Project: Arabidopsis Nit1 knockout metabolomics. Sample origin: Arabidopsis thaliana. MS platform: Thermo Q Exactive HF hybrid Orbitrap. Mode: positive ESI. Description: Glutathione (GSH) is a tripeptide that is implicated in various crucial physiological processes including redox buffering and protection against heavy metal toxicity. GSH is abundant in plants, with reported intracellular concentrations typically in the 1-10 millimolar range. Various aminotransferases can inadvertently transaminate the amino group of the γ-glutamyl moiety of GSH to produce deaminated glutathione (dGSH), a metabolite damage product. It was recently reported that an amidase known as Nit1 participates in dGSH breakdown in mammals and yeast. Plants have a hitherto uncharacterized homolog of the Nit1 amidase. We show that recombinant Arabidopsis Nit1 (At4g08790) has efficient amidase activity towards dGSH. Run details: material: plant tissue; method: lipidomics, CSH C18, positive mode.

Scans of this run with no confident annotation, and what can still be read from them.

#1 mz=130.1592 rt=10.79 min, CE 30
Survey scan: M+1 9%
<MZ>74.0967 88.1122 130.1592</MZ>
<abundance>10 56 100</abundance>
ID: The ion is C8H20N+. Class: Organonitrogen compounds. (p = 1.00).
Peak formulas, by exact mass: 74.0967 C4H12N+; 88.1122 C5H14N+; 130.1592 precursor

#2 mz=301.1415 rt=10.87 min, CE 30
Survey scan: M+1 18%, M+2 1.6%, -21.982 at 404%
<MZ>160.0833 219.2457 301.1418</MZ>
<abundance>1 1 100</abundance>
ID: Tentative composition C16H22NaO4+. A better scan would help confirm this.

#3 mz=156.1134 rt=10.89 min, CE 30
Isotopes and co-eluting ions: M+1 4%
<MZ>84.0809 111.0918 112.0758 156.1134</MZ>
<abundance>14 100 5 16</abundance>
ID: Ion C7H14N3O+, likely [M+H]+ of C7H13N3O; structure open. (p = 0.71).
Peak formulas, by exact mass: 84.0809 C5H10N+; 111.0918 C6H11N2+; 112.0758 C6H10NO+; 156.1134 precursor

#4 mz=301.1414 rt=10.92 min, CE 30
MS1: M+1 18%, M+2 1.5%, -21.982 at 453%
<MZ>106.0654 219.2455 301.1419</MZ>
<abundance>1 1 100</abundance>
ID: Tentative composition C16H22NaO4+. A better scan would help confirm this.

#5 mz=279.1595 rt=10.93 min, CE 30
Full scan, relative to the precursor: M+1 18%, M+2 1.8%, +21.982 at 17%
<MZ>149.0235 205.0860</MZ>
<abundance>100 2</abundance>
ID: [M+H]+ of C16H22O4; a weak lead is Dibutyl phthalate, CCCCOC(=O)c1ccccc1C(=O)OCCCC or something close to it. Class: Benzene and substituted derivatives. (p = 0.61).
Peak formulas, by exact mass: 149.0235 C8H5O3+
Candidates for C16H22O4 [M+H]+, with the chance of each: Dibutyl phthalate, CCCCOC(=O)c1ccccc1C(=O)OCCCC 0.47; Diisobutyl phthalate, CC(C)COC(=O)c1ccccc1C(=O)OCC(C)C 0.06; Octyl hydrogen phthalate, CCCCCCCCOC(=O)c1ccccc1C(=O)O 0.05; not listed 0.42

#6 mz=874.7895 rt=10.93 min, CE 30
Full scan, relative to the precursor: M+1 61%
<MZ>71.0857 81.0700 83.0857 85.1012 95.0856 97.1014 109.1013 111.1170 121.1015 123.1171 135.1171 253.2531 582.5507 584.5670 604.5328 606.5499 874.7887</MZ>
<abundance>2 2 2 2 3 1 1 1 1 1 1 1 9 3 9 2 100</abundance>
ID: Low-mass fragments fit 135.1171 C10H15+, 123.1171 C9H15+, 121.1015 C9H13+, 111.1170 C8H15+, 109.1013 C8H13+, 97.1014 C7H13+, 95.0856 C7H11+, 85.1012 C6H13+, 83.0857 C6H11+, 81.0700 C6H9+, 71.0857 C5H11+.

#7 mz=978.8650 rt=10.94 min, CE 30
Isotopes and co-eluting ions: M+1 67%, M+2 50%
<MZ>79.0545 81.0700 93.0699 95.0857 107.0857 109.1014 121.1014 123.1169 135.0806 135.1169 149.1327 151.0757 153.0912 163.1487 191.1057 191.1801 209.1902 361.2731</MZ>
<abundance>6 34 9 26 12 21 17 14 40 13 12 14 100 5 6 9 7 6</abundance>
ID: Low-mass fragments fit 163.1487 C12H19+, 153.0912 C9H13O2+, 151.0757 C9H11O2+, 149.1327 C11H17+, 135.1169 C10H15+, 135.0806 C9H11O+, 123.1169 C9H15+, 121.1014 C9H13+, 109.1014 C8H13+, 107.0857 C8H11+, 95.0857 C7H11+, 93.0699 C7H9+, 81.0700 C6H9+, 79.0545 C6H7+.

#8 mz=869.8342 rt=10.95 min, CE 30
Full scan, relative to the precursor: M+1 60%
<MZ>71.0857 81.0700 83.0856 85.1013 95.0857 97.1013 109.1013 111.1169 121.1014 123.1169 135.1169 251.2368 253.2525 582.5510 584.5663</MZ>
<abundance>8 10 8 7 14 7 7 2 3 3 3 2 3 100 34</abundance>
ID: Low-mass fragments fit 109.1013 C8H13+, 97.1013 C7H13+, 95.0857 C7H11+, 85.1013 C6H13+, 83.0856 C6H11+, 81.0700 C6H9+, 71.0857 C5H11+.

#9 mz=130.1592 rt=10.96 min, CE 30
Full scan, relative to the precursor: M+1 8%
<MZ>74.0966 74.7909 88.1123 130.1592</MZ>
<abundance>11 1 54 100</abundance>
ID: The ion is C8H20N+. Class: Organonitrogen compounds. (p = 1.00).
Peak formulas, by exact mass: 74.0966 C4H12N+; 88.1123 C5H14N+; 130.1592 precursor

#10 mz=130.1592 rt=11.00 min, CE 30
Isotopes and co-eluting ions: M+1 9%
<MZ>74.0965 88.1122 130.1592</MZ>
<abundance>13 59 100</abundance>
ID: The ion is C8H20N+. Class: Organonitrogen compounds. (p = 1.00).
Peak formulas, by exact mass: 74.0965 C4H12N+; 88.1122 C5H14N+; 130.1592 precursor

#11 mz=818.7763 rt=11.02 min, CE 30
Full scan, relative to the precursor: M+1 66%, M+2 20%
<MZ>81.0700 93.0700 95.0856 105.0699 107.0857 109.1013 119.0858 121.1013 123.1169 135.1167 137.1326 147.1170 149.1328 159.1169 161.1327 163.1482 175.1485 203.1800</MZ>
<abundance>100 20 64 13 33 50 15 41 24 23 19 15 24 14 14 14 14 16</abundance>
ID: Low-mass fragments fit 163.1482 C12H19+, 161.1327 C12H17+, 159.1169 C12H15+, 149.1328 C11H17+, 147.1170 C11H15+, 137.1326 C10H17+, 135.1167 C10H15+, 123.1169 C9H15+, 121.1013 C9H13+, 119.0858 C9H11+, 109.1013 C8H13+, 107.0857 C8H11+, 105.0699 C8H9+, 95.0856 C7H11+, 93.0700 C7H9+, 81.0700 C6H9+.

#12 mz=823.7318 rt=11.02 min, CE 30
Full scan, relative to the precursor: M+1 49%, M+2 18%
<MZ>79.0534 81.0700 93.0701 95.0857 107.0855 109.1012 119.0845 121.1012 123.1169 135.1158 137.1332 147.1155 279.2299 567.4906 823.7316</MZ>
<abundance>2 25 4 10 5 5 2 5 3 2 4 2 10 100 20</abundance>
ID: Low-mass fragments fit 121.1012 C9H13+, 109.1012 C8H13+, 107.0855 C8H11+, 95.0857 C7H11+, 81.0700 C6H9+.

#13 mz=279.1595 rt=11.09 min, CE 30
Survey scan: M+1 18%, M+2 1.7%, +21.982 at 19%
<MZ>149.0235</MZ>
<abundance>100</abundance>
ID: [M+H]+ of C16H22O4; a weak lead is Dibutyl phthalate, CCCCOC(=O)c1ccccc1C(=O)OCCCC or something close to it. Class: Benzene and substituted derivatives. (p = 0.56).
Peak formulas, by exact mass: 149.0235 C8H5O3+
Candidates for C16H22O4 [M+H]+, with the chance of each: Dibutyl phthalate, CCCCOC(=O)c1ccccc1C(=O)OCCCC 0.47; Diisobutyl phthalate, CC(C)COC(=O)c1ccccc1C(=O)OCC(C)C 0.06; Octyl hydrogen phthalate, CCCCCCCCOC(=O)c1ccccc1C(=O)O 0.05; not listed 0.42

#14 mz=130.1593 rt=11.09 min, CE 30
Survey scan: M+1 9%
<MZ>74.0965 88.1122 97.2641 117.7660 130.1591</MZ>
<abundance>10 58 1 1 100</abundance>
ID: The ion is C8H20N+. Class: Organonitrogen compounds. (p = 1.00).
Peak formulas, by exact mass: 74.0965 C4H12N+; 88.1122 C5H14N+; 130.1591 precursor

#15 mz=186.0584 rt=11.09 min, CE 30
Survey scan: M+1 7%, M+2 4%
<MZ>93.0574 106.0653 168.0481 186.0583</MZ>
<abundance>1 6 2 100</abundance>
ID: Tentative composition C8H12NO2S+. The call may need more than this one scan. (p = 0.82).
Peak formulas, by exact mass: 93.0574 C6H7N+•; 106.0653 C7H8N+; 168.0481 C8H10NOS+; 186.0583 precursor

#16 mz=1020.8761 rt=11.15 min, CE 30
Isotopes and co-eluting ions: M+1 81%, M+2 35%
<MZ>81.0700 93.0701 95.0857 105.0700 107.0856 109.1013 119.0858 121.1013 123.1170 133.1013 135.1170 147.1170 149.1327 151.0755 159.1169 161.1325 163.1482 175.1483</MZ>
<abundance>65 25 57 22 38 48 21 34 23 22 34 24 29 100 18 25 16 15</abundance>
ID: Low-mass fragments fit 163.1482 C12H19+, 161.1325 C12H17+, 159.1169 C12H15+, 151.0755 C9H11O2+, 149.1327 C11H17+, 147.1170 C11H15+, 135.1170 C10H15+, 133.1013 C10H13+, 123.1170 C9H15+, 121.1013 C9H13+, 119.0858 C9H11+, 109.1013 C8H13+, 107.0856 C8H11+, 105.0700 C8H9+, 95.0857 C7H11+, 93.0701 C7H9+, 81.0700 C6H9+.

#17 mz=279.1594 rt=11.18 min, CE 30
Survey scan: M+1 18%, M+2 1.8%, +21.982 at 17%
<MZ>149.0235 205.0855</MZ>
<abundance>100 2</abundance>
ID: [M+H]+ of C16H22O4; a weak lead is Dibutyl phthalate, CCCCOC(=O)c1ccccc1C(=O)OCCCC or something close to it. (p = 0.61).
Peak formulas, by exact mass: 149.0235 C8H5O3+
Candidates for C16H22O4 [M+H]+, with the chance of each: Dibutyl phthalate, CCCCOC(=O)c1ccccc1C(=O)OCCCC 0.47; Diisobutyl phthalate, CC(C)COC(=O)c1ccccc1C(=O)OCC(C)C 0.06; Octyl hydrogen phthalate, CCCCCCCCOC(=O)c1ccccc1C(=O)O 0.05; not listed 0.42

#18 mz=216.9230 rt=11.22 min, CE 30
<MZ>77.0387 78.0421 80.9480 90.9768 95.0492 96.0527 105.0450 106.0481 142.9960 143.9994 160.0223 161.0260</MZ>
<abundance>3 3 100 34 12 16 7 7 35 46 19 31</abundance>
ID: Probably not a sample metabolite as such: salt cluster ion, C2O2ClF3Na3+. (p = 0.97)

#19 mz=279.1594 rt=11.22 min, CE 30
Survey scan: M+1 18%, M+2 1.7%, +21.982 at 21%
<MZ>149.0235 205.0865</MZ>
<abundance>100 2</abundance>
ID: [M+H]+ of C16H22O4; a weak lead is Dibutyl phthalate, CCCCOC(=O)c1ccccc1C(=O)OCCCC or something close to it. Class: Benzene and substituted derivatives. (p = 0.61).
Peak formulas, by exact mass: 149.0235 C8H5O3+
Candidates for C16H22O4 [M+H]+, with the chance of each: Dibutyl phthalate, CCCCOC(=O)c1ccccc1C(=O)OCCCC 0.48; Diisobutyl phthalate, CC(C)COC(=O)c1ccccc1C(=O)OCC(C)C 0.07; Octyl hydrogen phthalate, CCCCCCCCOC(=O)c1ccccc1C(=O)O 0.05; not listed 0.40

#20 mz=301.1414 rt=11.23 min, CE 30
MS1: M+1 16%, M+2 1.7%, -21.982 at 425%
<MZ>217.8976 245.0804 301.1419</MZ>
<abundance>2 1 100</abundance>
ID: Tentative composition C16H22NaO4+. A better scan would help confirm this.

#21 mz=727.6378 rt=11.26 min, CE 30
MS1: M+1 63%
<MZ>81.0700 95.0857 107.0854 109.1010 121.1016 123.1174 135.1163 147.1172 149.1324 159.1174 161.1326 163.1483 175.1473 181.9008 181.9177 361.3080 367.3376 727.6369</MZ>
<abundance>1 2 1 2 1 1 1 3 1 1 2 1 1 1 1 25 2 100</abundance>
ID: Likely SE 27:2/22:1, CCCCCCCCC=CCCCCCCCCCCCC(=O)OC1CCC2(C)C(=CCC3C2CCC2(C)C(C(C)CCC=C(C)C)CCC32)C1 or a close isomer (C49H84O2, [M+Na]+). (p = 0.77).
Peak formulas, by exact mass: 95.0857 C7H11+; 109.1010 C8H13+; 135.1163 C10H15+; 147.1172 C11H15+; 149.1324 C11H17+; 161.1326 C12H17+; 361.3080 C22H42NaO2+; 727.6369 precursor
Candidates for C49H84O2 [M+Na]+, with the chance of each: SE 27:2/22:1, CCCCCCCCC=CCCCCCCCCCCCC(=O)OC1CCC2(C)C(=CCC3C2CCC2(C)C(C(C)CCC=C(C)C)CCC32)C1 0.77; not listed 0.23

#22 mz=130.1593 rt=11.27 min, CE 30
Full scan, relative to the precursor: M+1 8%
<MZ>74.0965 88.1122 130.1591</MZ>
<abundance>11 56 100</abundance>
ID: The ion is C8H20N+. Class: Organonitrogen compounds. (p = 1.00).
Peak formulas, by exact mass: 74.0965 C4H12N+; 88.1122 C5H14N+; 130.1591 precursor

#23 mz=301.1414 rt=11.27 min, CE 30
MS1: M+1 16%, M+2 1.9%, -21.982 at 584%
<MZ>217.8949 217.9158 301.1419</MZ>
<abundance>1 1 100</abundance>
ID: Tentative composition C16H22NaO4+. A better scan would help confirm this.

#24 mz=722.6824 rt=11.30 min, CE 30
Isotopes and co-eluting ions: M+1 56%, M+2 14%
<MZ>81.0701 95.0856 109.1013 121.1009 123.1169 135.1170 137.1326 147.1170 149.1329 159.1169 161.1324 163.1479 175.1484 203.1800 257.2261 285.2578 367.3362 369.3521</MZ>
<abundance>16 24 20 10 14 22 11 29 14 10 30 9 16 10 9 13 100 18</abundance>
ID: Tentatively the lipid CE 22:2 (C49H84O2, [M+NH4]+). (p = 0.96).
Peak formulas, by exact mass: 81.0701 C6H9+; 95.0856 C7H11+; 109.1013 C8H13+; 121.1009 C9H13+; 123.1169 C9H15+; 135.1170 C10H15+; 137.1326 C10H17+; 147.1170 C11H15+; 149.1329 C11H17+; 159.1169 C12H15+; 161.1324 C12H17+; 163.1479 C12H19+; 175.1484 C13H19+; 203.1800 C15H23+; 257.2261 C19H29+; 285.2578 C21H33+; 367.3362 C27H43+; 369.3521 C27H45+

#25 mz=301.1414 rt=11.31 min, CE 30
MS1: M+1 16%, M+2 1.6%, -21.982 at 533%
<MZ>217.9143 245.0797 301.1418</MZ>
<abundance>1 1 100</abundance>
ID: The ion is C16H22NaO4+. A better scan would help confirm this.
